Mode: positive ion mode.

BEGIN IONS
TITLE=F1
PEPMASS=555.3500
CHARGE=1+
59.0497 450 C3H7O+
81.0701 406 C6H9+
93.0700 430 C7H9+
97.1013 585 C7H13+
107.0856 573 C8H11+
109.1013 415 C8H13+
125.0962 999 C8H13O+
189.1122 479 C9H17O4+
227.1278 569 C12H19O4+
245.1379 389 C12H21O5+
END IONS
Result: Tentative composition C30H51O9+. (p = 0.78). RT = 3.6 min

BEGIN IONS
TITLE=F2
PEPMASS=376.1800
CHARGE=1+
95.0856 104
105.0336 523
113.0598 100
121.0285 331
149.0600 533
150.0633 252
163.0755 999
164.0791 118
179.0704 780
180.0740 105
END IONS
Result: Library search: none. No confident formula. Low-mass fragments fit 95.0856 C7H11+. RT = 3.8 min

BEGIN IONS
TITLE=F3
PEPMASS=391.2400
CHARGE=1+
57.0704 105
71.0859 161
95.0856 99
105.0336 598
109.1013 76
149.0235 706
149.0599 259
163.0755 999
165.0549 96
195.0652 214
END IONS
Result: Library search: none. No confident formula. Low-mass fragments fit 109.1013 C8H13+, 95.0856 C7H11+, 71.0859 C5H11+, 57.0704 C4H9+. RT = 4.0 min

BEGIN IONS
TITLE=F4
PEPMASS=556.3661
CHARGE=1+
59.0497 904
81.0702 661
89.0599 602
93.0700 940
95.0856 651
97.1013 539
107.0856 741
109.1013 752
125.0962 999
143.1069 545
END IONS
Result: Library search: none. Ranked ion formulas (unconfirmed): C30H54NO6S+ (score 0.21, explains 100%). Low-mass fragments fit 143.1069 C8H15O2+, 109.1013 C8H13+, 107.0856 C8H11+, 97.1013 C7H13+, 95.0856 C7H11+, 93.0700 C7H9+, 89.0599 C4H9O2+, 81.0702 C6H9+, 59.0497 C3H7O+. Commonly read as 89.0599 (polyethylene glycol unit), though other structures fit. RT = 4.0 min

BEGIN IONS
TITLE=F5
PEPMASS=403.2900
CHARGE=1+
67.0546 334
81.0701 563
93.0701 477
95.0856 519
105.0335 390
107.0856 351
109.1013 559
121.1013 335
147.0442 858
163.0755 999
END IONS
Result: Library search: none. No confident formula. Low-mass fragments fit 121.1013 C9H13+, 109.1013 C8H13+, 107.0856 C8H11+, 95.0856 C7H11+, 93.0701 C7H9+, 81.0701 C6H9+, 67.0546 C5H7+. RT = 4.0 min

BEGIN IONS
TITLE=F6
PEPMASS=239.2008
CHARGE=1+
59.0496 443 C3H7O+
67.0546 213 C5H7+
69.0703 219 C5H9+
71.0859 226 C5H11+
81.0701 420 C6H9+
83.0857 173 C6H11+
95.0856 499 C7H11+
105.0336 999
109.1013 305 C8H13+
163.0755 775
END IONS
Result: Ion C15H27O2+, likely [M+H]+ of C15H26O2; structure open. (p = 0.84). RT = 4.0 min

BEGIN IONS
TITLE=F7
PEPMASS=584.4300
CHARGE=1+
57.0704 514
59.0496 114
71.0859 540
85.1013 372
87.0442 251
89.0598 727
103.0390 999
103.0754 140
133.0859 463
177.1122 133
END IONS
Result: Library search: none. No confident formula. Low-mass fragments fit 103.0390 C4H7O3+, 89.0598 C4H9O2+, 87.0442 C4H7O2+, 85.1013 C6H13+, 71.0859 C5H11+, 59.0496 C3H7O+, 57.0704 C4H9+. Commonly read as 89.0598 (polyethylene glycol unit), though other structures fit. RT = 4.6 min

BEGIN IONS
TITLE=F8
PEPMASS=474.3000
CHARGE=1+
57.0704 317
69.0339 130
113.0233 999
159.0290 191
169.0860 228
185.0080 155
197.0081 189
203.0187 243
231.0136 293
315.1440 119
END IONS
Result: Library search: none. No confident formula. Low-mass fragments fit 113.0233 C5H5O3+, 69.0339 C4H5O+, 57.0704 C4H9+. RT = 5.0 min

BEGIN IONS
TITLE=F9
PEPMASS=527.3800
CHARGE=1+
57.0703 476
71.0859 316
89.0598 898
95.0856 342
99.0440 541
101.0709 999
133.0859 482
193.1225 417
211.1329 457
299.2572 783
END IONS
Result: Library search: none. No confident formula. Low-mass fragments fit 101.0709 C4H9N2O+, 95.0856 C7H11+, 89.0598 C4H9O2+, 71.0859 C5H11+, 57.0703 C4H9+. Commonly read as 89.0598 (polyethylene glycol unit), though other structures fit. RT = 5.1 min

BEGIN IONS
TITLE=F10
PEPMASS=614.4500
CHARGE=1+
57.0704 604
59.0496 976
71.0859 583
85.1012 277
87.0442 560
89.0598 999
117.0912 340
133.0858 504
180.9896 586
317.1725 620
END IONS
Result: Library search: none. No confident formula. Low-mass fragments fit 117.0912 C6H13O2+, 89.0598 C4H9O2+, 87.0442 C4H7O2+, 85.1012 C6H13+, 71.0859 C5H11+, 59.0496 C3H7O+, 57.0704 C4H9+. Commonly read as 89.0598 (polyethylene glycol unit), though other structures fit. RT = 5.1 min

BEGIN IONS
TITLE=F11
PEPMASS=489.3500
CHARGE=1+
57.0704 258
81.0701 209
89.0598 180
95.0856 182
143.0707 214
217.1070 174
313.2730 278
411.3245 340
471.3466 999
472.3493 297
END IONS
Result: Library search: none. No confident formula. Low-mass fragments fit 143.0707 C7H11O3+, 95.0856 C7H11+, 89.0598 C4H9O2+, 81.0701 C6H9+, 57.0704 C4H9+. Commonly read as 89.0598 (polyethylene glycol unit), though other structures fit. RT = 5.2 min

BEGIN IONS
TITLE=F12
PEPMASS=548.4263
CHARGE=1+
57.0341 61 C3H5O+
57.0703 135 C4H9+
59.0496 999 C3H7O+
87.0444 130 C4H7O2+
89.0597 76
115.1115 111 C7H15O+
117.0910 130 C6H13O2+
133.0860 66
173.1538 134 C10H21O2+
END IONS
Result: Tentative composition C33H58NO5+. (p = 0.51). RT = 5.8 min

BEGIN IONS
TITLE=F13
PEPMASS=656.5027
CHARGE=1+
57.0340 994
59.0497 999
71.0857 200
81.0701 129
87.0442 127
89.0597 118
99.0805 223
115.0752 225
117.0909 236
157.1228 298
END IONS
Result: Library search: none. Ranked ion formulas (unconfirmed): C44H66NO3+ (score 0.18, explains 88%). Low-mass fragments fit 157.1228 C9H17O2+, 89.0597 C4H9O2+, 87.0442 C4H7O2+, 81.0701 C6H9+, 71.0857 C5H11+, 59.0497 C3H7O+, 57.0340 C3H5O+. RT = 5.8 min

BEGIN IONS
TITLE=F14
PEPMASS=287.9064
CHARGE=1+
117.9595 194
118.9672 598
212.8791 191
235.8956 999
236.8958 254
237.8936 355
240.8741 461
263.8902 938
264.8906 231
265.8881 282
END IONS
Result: Likely inorganic or metal-containing ion. (p = 0.80). RT = 6.0 min

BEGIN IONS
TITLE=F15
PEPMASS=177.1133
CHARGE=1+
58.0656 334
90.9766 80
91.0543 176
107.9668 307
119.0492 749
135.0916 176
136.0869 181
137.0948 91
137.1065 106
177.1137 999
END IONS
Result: The ion is C9H13N4+. RT = 7.3 min

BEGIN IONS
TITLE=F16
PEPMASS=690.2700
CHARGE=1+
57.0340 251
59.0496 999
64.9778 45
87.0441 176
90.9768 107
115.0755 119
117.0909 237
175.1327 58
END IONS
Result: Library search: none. No confident formula. Low-mass fragments fit 87.0441 C4H7O2+, 59.0496 C3H7O+, 57.0340 C3H5O+. RT = 7.4 min

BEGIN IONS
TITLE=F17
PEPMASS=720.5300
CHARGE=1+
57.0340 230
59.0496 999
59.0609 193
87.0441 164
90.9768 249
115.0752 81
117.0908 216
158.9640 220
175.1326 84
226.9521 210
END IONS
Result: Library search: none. No confident formula. Low-mass fragments fit 87.0441 C4H7O2+, 59.0609 C2H7N2+, 59.0496 C3H7O+, 57.0340 C3H5O+. RT = 7.4 min

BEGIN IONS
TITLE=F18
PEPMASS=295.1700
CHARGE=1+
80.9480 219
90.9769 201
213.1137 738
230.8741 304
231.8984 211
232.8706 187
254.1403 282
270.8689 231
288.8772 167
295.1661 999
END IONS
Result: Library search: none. No confident formula. RT = 7.7 min

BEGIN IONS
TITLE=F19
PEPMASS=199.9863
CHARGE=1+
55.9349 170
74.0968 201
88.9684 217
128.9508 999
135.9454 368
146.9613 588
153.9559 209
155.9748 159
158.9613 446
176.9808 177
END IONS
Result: Likely inorganic or metal-containing ion. (p = 0.80). RT = 9.0 min

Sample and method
Source: Homo sapiens
MS platform: Q Exactive
This injection: method: C18 reverse phase, positive ESI, Q Exactive; time: day 4; material: arm skin swab; extract: ethanol-water (9:1)
